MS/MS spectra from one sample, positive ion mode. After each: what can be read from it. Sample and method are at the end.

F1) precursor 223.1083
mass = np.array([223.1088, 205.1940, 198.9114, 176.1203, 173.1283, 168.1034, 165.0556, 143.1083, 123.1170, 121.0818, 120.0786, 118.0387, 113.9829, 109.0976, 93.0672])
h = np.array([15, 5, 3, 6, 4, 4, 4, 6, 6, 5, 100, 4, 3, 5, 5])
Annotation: C11H15N2O3+; most likely C11H14N2O3 as [M+H]+. No structure assigned. tR 1.1 min.
Peak formulas, by exact mass: 120.0786: C8H10N+; 123.1170: C9H15+ (loss of C2N2O3)
Candidates for C11H14N2O3 [M+H]+, with the chance of each: 33% Glycyl-phenylalanine, NCC(=O)NC(Cc1ccccc1)C(=O)O; 67% none of these

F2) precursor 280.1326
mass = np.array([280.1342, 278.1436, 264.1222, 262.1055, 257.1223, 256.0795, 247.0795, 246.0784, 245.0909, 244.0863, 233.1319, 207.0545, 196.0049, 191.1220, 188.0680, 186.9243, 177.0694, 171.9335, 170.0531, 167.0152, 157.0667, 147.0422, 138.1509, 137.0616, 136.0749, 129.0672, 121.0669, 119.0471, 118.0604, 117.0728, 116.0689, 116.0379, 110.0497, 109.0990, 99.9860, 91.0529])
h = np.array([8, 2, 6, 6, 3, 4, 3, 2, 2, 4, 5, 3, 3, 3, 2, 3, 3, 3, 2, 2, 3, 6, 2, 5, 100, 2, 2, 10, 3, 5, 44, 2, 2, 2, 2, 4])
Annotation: C18H18NO2+; most likely C18H17NO2 as [M+H]+. No structure assigned. This scan alone may not settle the call. tR 1.3 min.
Peak formulas, by exact mass: 91.0529: C7H7+; 116.0689: C5H10NO2+; 119.0471: C8H7O+; 136.0749: C8H10NO+; 147.0422: C9H7O2+; 280.1342: C18H18NO2+ (precursor)

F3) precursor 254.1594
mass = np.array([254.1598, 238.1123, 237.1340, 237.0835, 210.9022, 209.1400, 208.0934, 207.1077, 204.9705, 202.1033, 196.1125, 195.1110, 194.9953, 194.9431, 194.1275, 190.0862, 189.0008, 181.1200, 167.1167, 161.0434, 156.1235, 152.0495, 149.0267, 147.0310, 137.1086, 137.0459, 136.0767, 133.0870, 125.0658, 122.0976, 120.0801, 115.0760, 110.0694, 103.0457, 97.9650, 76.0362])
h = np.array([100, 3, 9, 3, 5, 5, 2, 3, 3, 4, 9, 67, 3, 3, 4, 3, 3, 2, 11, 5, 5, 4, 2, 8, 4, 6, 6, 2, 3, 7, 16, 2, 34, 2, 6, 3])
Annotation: Tentative composition C11H20N5O2+. tR 0.6 min.
Peak formulas, by exact mass: 110.0694: C5H8N3+; 120.0801: C8H10N+; 156.1235: C6H14N5+ (loss of C5H6O2); 167.1167: C9H15N2O+ (loss of C2H5N3O); 194.1275: C10H16N3O+ (loss of CH4N2O); 195.1110: C10H15N2O2+ (loss of CH5N3); 237.1340: C11H17N4O2+ (loss of NH3); 254.1598: C11H20N5O2+ (precursor)
Candidates for C11H19N5O2 [M+H]+, with the chance of each: 39% Verpacamide A, NC(N)=NCCCC1NC(=O)C2CCCN2C1=O; 61% none of these

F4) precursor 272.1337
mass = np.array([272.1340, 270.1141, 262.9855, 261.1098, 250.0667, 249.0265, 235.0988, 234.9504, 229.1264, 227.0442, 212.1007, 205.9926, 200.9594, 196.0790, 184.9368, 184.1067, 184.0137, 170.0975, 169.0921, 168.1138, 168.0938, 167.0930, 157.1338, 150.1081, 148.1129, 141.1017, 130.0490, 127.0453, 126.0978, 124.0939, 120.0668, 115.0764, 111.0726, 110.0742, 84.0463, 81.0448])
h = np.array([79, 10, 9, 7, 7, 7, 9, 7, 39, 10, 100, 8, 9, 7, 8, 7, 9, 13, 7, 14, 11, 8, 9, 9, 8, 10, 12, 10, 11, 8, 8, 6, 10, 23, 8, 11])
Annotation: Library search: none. No formula scored well. Neutral losses: HNCO to 229.1264. Low-mass fragments fit 81.0448 C4H5N2+. tR 1.2 min.

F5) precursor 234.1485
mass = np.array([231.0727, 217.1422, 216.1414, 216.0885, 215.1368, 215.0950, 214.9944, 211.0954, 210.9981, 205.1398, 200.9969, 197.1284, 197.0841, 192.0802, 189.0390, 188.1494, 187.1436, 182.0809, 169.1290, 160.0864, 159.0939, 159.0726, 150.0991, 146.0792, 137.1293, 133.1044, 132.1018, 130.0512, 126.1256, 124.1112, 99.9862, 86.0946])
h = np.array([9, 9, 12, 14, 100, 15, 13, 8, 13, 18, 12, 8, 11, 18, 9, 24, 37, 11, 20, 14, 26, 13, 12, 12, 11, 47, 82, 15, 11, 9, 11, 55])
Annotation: Tentative composition C14H20NO2+. tR 1.0 min.

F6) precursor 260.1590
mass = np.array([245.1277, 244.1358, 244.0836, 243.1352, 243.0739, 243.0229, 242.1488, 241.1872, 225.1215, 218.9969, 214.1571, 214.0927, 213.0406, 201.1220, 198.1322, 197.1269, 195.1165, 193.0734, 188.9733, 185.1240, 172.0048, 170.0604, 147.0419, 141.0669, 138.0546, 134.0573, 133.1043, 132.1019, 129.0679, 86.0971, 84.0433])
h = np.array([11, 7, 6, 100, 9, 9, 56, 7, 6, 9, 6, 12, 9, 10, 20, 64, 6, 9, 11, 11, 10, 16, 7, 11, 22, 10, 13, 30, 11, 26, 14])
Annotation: The ion is C11H22N3O4+. tR 0.8 min.

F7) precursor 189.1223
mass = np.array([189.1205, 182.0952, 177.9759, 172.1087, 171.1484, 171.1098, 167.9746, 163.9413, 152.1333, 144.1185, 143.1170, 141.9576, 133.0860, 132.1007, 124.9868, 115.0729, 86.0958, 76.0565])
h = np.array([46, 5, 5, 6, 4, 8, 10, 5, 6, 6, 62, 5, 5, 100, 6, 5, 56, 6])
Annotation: C8H17N2O3+; most likely C8H16N2O3 as [M+H]+. No structure assigned. Class: Carboxylic acids and derivatives. This scan alone may not settle the call. tR 0.9 min.
Peak formulas, by exact mass: 86.0958: C5H12N+; 132.1007: C6H14NO2+ (loss of C2H3NO); 133.0860: C6H13O3+ (loss of C2H4N2); 143.1170: C7H15N2O+ (loss of CH2O2); 189.1205: C8H17N2O3+ (precursor)
Candidates for C8H16N2O3 [M+H]+, with the chance of each: 15% Gly-Ile, CCC(C)C(NC(=O)CN)C(=O)O; 85% none of these

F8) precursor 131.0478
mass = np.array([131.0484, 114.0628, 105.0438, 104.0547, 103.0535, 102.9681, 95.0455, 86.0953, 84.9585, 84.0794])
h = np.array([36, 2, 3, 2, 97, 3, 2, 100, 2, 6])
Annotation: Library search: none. No formula scored well. Neutral losses: CO to 103.0535. Low-mass fragments fit 103.0535 C8H7+, 84.0794 C5H10N+. tR 0.6 min.

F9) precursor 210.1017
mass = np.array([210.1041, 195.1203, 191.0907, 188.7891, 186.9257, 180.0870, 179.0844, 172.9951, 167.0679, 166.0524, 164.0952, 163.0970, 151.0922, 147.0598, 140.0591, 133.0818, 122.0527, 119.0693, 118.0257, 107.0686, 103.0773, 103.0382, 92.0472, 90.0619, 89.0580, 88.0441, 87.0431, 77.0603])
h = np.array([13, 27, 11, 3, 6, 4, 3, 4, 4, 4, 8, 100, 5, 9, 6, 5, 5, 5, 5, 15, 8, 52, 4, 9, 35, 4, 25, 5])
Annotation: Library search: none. No formula scored well. Low-mass fragments fit 77.0603 C3H9O2+. tR 1.0 min.

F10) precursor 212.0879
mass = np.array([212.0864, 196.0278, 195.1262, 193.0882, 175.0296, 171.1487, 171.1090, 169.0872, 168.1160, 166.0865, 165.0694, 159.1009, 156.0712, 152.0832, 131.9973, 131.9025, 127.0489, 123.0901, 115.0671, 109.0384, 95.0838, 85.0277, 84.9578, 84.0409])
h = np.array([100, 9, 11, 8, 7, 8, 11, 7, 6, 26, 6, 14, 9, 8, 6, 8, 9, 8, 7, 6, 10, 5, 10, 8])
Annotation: The ion is C8H15NNaO4+. This ion alone may not settle the call. tR 0.6 min.

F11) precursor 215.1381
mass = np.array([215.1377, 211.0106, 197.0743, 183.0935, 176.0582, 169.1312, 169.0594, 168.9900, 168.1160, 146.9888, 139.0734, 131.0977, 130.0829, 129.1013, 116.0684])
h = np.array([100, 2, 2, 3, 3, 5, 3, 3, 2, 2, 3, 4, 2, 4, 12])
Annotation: C10H19N2O3+; most likely C10H18N2O3 as [M+H]+. No structure assigned. tR 0.5 min.

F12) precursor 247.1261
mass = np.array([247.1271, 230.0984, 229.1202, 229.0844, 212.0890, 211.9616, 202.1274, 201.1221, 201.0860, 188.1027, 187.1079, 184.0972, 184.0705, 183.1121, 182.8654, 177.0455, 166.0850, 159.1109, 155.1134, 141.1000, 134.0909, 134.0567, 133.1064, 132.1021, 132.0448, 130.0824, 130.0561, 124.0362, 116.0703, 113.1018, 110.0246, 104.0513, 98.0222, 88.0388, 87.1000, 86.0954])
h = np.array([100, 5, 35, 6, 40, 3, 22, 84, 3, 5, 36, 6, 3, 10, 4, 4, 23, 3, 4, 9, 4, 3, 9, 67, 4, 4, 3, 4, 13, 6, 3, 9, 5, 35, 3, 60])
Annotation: [M+H]+ of C10H18N2O5; a weak lead is aspartylleucine, CC(C)CC(NC(=O)C(N)CC(=O)O)C(=O)O or something close to it. tR 1.0 min.
Peak formulas, by exact mass: 86.0954: C5H12N+; 88.0388: C3H6NO2+; 98.0222: C4H4NO2+; 116.0703: C5H10NO2+; 141.1000: C7H13N2O+; 166.0850: C9H12NO2+ (loss of CH7NO3); 183.1121: C9H15N2O2+ (loss of CH2O2 + H2O); 201.1221: C9H17N2O3+ (loss of CH2O2); 212.0890: C10H14NO4+ (loss of H2O + NH3); 247.1271: C10H19N2O5+ (precursor)
Candidates for C10H18N2O5 [M+H]+, with the chance of each: 60% aspartylleucine, CC(C)CC(NC(=O)C(N)CC(=O)O)C(=O)O; 11% Asp-Ile, CCC(C)C(NC(=O)C(N)CC(=O)O)C(=O)O; 29% none of these

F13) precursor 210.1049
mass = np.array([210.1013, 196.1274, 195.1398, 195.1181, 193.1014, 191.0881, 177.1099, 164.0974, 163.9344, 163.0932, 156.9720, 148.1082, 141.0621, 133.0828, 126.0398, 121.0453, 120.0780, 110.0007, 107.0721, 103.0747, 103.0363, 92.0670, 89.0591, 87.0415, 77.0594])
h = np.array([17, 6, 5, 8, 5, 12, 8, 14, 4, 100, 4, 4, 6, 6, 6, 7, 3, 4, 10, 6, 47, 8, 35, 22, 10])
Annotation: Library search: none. No formula scored well. tR 0.9 min.

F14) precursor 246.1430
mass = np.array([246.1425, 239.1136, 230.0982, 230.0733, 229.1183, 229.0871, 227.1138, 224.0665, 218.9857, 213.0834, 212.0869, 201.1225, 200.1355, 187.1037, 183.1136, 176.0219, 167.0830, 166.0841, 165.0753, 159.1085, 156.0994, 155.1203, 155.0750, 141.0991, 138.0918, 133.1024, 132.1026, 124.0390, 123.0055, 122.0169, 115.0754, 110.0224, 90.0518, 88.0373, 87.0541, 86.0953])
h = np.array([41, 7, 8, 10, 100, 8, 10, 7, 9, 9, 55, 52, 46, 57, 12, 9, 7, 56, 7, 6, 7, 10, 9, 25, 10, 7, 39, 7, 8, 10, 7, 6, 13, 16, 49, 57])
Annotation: The ion is C10H20N3O4+. This scan alone may not settle the call. tR 0.8 min.

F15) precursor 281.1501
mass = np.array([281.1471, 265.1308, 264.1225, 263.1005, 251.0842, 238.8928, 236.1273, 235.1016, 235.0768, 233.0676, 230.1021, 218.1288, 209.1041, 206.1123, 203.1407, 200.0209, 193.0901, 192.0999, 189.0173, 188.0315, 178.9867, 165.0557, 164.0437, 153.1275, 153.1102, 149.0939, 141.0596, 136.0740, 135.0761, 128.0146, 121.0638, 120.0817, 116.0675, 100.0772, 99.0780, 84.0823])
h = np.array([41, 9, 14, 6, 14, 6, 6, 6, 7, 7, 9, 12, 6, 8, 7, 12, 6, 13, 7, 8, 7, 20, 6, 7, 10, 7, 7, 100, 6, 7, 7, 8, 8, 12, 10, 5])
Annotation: Tentative composition C14H21N2O4+. Class: Carboxylic acids and derivatives. tR 1.1 min.
Peak formulas, by exact mass: 121.0638: C8H9O+; 135.0761: C4H11N2O3+; 136.0740: C8H10NO+; 149.0939: C10H13O+; 192.0999: C11H14NO2+ (loss of C3H7NO2); 209.1041: C14H13N2+ (loss of H8O4); 236.1273: C13H18NO3+ (loss of CH3NO); 264.1225: C14H18NO4+ (loss of NH3); 281.1471: C14H21N2O4+ (precursor)

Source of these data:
Species: Homo sapiens
Instrument: maXis impact HD
Material: stool (fecal swab)
Method: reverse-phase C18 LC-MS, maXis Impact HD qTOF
Extract: 90% ethanol-water
Data set: American Gut Phase 1 - Metabolomics
